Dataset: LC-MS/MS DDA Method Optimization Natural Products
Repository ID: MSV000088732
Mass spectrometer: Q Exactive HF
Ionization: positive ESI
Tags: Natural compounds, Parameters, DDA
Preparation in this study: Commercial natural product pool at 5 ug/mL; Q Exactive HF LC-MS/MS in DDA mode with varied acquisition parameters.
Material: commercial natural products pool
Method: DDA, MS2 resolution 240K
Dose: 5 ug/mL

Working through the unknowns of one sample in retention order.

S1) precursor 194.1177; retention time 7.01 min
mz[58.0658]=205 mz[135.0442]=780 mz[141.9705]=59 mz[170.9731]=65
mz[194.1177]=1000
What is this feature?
Tentatively (4-carboxyphenyl)methyl-trimethylazanium, C[N+](C)(C)Cc1ccc(C(=O)O)cc1 (C11H16NO2, [M]+).
Assigned peaks: 194.1177: C11H16NO2+ (precursor) | 135.0442: C8H7O2+ (loss of C3H9N) | 58.0658: C3H8N+ (loss of C8H8O2)
Candidates for C11H16NO2 [M]+, with the chance of each: (4-carboxyphenyl)methyl-trimethylazanium, C[N+](C)(C)Cc1ccc(C(=O)O)cc1, p=0.56 | (3-carboxyphenyl)methyl-trimethylazanium, C[N+](C)(C)Cc1cccc(C(=O)O)c1, p=0.06 | other, p=0.38

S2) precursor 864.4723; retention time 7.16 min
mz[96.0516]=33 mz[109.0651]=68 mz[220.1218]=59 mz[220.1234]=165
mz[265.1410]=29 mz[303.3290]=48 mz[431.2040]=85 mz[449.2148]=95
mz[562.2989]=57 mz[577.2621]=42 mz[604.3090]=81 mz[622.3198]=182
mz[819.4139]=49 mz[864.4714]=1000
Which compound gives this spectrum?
[M+Na]+ of C43H71NO15; a weak lead is CCCCCC(=O)OC1C(C)OC(OC2C(C)OC(OC3C(CC=O)CC(C)C(O)C=CC=CCC(C)OC(=O)CC(OC(C)=O)C3OC)C(O)C2N(C)C)CC1(C)O or something close to it. Class: Carboxylic acids and derivatives.
Assigned peaks: 864.4714: C43H71NNaO15+ (precursor) | 819.4139: C41H64NaO15+ (loss of C2H7N) | 622.3198: C30H49NNaO11+ | 604.3090: C30H47NNaO10+ | 577.2621: C28H42NaO11+ | 562.2989: C28H45NNaO9+ | 449.2148: C22H34NaO8+ | 431.2040: C22H32NaO7+ | 265.1410: C13H22NaO4+ | 109.0651: C7H9O+
Candidates for C43H71NO15 [M+Na]+, with the chance of each: COC1C(OC(C)=O)CC(=O)OC(C)CC=CC=CC(O)C(C)CC(CC=O)C1OC1OC(C)C(OC2CC(C)(O)C(OC(=O)CCC(C)C)C(C)O2)C(N(C)C)C1O, p=0.18 | CCCCCC(=O)OC1C(C)OC(OC2C(C)OC(OC3C(CC=O)CC(C)C(O)C=CC=CCC(C)OC(=O)CC(OC(C)=O)C3OC)C(O)C2N(C)C)CC1(C)O, p=0.17 | COC1C(OC(C)=O)CC(=O)OC(C)CC=CC=CC(O)C(C)CC(CC=O)C1OC1OC(C)C(OC2CC(C)(OC)C(OC(=O)CC(C)C)C(C)O2)C(N(C)C)C1O, p=0.15 | CCCC(=O)OC1C(C)OC(OC2C(C)OC(OC3C(CC=O)CC(C)C(O)C=CC=CCC(C)OC(=O)CC(OC)C3OC)C(O)C2N(C)C)CC1(C)OC(=O)CC, p=0.04 | CCC(=O)OC1CC(=O)OC(C)CC=CC=CC(O)C(C)CC(CC=O)C(OC2OC(C)C(OC3CC(C)(O)C(OC(=O)CC(C)C)C(C)O3)C(N(C)C)C2O)C1OC, p=0.04 | other, p=0.42

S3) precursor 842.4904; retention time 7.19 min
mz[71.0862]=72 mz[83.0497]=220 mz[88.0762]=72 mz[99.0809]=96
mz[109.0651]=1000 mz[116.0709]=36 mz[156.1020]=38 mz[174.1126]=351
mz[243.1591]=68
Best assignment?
[M+H]+ of C43H71NO15; a weak lead is CCCCCC(=O)OC1C(C)OC(OC2C(C)OC(OC3C(CC=O)CC(C)C(O)C=CC=CCC(C)OC(=O)CC(OC(C)=O)C3OC)C(O)C2N(C)C)CC1(C)O or something close to it. Class: Carboxylic acids and derivatives.
Assigned peaks: 243.1591: C13H23O4+ | 174.1126: C8H16NO3+ | 109.0651: C7H9O+ | 99.0809: C6H11O+ | 88.0762: C4H10NO+ | 83.0497: C5H7O+ | 71.0862: C5H11+
Candidates for C43H71NO15 [M+H]+, with the chance of each: CCCCCC(=O)OC1C(C)OC(OC2C(C)OC(OC3C(CC=O)CC(C)C(O)C=CC=CCC(C)OC(=O)CC(OC(C)=O)C3OC)C(O)C2N(C)C)CC1(C)O, p=0.16 | COC1C(OC(C)=O)CC(=O)OC(C)CC=CC=CC(O)C(C)CC(CC=O)C1OC1OC(C)C(OC2CC(C)(O)C(OC(=O)CCC(C)C)C(C)O2)C(N(C)C)C1O, p=0.10 | CCC(=O)OC1CC(=O)OC(C)CC=CC=CC(O)C(C)CC(CC=O)C(OC2OC(C)C(OC3CC(C)(O)C(OC(=O)CC(C)C)C(C)O3)C(N(C)C)C2O)C1OC, p=0.03 | other, p=0.71

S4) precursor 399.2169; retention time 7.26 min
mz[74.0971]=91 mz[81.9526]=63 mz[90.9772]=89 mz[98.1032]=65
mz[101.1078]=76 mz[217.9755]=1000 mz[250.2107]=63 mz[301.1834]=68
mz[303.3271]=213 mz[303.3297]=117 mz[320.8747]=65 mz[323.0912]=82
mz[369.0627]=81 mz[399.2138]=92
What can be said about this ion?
The ion is C24H31O5+. A better scan would help confirm this. Much of the strong signal is not assigned to this ion.

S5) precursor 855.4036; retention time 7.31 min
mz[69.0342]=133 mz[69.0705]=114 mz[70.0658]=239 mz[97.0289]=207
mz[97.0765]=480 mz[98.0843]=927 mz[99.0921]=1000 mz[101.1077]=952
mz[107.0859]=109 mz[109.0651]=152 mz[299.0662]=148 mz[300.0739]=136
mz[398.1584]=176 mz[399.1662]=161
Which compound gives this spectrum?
Best ion formula, uncertain: C43H59N4O14+. A better scan would help confirm this.
Assigned peaks: 300.0739: C15H12N2O5+• | 299.0662: C15H11N2O5+ | 109.0651: C7H9O+ | 107.0859: C8H11+ | 101.1077: C5H13N2+ | 99.0921: C5H11N2+ | 97.0765: C5H9N2+ | 97.0289: C5H5O2+ | 70.0658: C4H8N+ | 69.0705: C5H9+ | 69.0342: C4H5O+

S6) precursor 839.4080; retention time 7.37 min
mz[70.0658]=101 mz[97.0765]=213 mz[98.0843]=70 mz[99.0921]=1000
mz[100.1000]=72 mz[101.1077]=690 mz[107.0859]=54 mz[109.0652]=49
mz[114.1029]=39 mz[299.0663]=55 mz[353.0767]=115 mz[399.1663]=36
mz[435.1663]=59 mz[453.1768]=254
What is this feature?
[M+H]+ of C43H58N4O13; a weak lead is COC1C=COC2(C)Oc3c(C)c(O)c4c(O)c(c(C=NN5CCN(C)CC5)c(O)c4c3C2=O)NC(=O)C(C)=CC=CC(CO)C(O)C(C)C(O)C(C)C(OC(C)=O)C1C or something close to it. Class: Naphthofurans.
Assigned peaks: 353.0767: C18H13N2O6+ | 299.0663: C15H11N2O5+ | 109.0652: C7H9O+ | 107.0859: C8H11+ | 101.1077: C5H13N2+ | 99.0921: C5H11N2+ | 97.0765: C5H9N2+ | 70.0658: C4H8N+
Candidates for C43H58N4O13 [M+H]+, with the chance of each: COC1C=COC2(C)Oc3c(C)c(O)c4c(O)c(c(C=NN5CCN(C)CC5)c(O)c4c3C2=O)NC(=O)C(C)=CC=CC(C)(O)C(O)C(C)C(O)C(C)C(OC(C)=O)C1C, p=0.09 | COC1C=COC2(C)Oc3c(C)c(O)c4c(O)c(c(C=NN5CCN(C)CC5)c(O)c4c3C2=O)NC(=O)C2(C)OC2C=CC(C)C(O)C(C)C(O)C(C)C(OC(C)=O)C1C, p=0.07 | COC1C=COC2(C)Oc3c(C)c(O)c4c(O)c(c(C=NN5CCN(C)CC5)c(O)c4c3C2=O)NC(=O)C(C)=CC2OC2C(C)C(O)C(C)C(O)C(C)C(OC(C)=O)C1C, p=0.06 | COC1C=COC2(C)Oc3c(C)c(O)c4c(O)c(c(C=NN5CCN(C)CC5)c(O)c4c3C2=O)NC(=O)C(C)=CC=CC(CO)C(O)C(C)C(O)C(C)C(OC(C)=O)C1C, p=0.05 | COC1C=COC2(C)Oc3c(C)c(O)c4c(O)c(c(C=NN5CCN(C)CC5)c(O)c4c3C2=O)NC(=O)C(C)=CC=CC(C)C(O)C(C)C(O)C(C)C(OC(C)=O)C1(C)O, p=0.05 | other, p=0.68

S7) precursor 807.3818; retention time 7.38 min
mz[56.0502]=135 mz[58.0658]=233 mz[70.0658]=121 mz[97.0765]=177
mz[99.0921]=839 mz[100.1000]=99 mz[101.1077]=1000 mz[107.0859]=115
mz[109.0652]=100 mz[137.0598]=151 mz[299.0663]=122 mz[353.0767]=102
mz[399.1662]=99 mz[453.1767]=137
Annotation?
[M+H]+ of C42H54N4O12; a weak lead is COC1C=COC2(C)Oc3c4c(O)c5c(O)c(c(C=NN6CCN(C)CC6)c(O)c5c3C2=O)NC(=O)C(C)=CC=CC(C)C(O)C(C)C(O)C(C)C(OC(C)=O)C41C or something close to it. Class: Naphthofurans.
Assigned peaks: 353.0767: C18H13N2O6+ | 299.0663: C15H11N2O5+ | 137.0598: C8H9O2+ | 109.0652: C7H9O+ | 107.0859: C8H11+ | 101.1077: C5H13N2+ | 99.0921: C5H11N2+ | 97.0765: C5H9N2+ | 70.0658: C4H8N+ | 58.0658: C3H8N+ | 56.0502: C3H6N+
Candidates for C42H54N4O12 [M+H]+, with the chance of each: CC(=O)OC1C(C)C(O)C=COC2(C)Oc3c(C)c(O)c4c(c3C2=O)C(=O)C(C=NN2CCN(C)CC2)=C(NC(=O)C(C)=CC=CC(C)C(O)C(C)C(O)C1C)C4=O (in silico), p=0.09 | COC1C=COC2(C)Oc3c4c(O)c5c(O)c(c(C=NN6CCN(C)CC6)c(O)c5c3C2=O)NC(=O)C(C)=CC=CC(C)C(O)C(C)C(O)C(C)C(OC(C)=O)C41C, p=0.06 | COC1C=COC2(C)Oc3c(C)c(O)c4c(c3C2=O)C(=O)c2c(NN3CCN(C)CC3)c(c(=O)[nH]c2=C4O)=CC=CC(C)C(O)C(C)C(O)C(C)C(OC(C)=O)C1C, p=0.04 | other, p=0.81

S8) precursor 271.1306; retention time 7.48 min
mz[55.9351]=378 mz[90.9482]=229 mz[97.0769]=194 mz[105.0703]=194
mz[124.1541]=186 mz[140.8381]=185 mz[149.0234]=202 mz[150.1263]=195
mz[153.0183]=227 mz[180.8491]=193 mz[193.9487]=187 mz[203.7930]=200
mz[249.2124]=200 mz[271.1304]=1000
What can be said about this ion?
The ion is C15H20NaO3+. This ion alone may not settle the call.
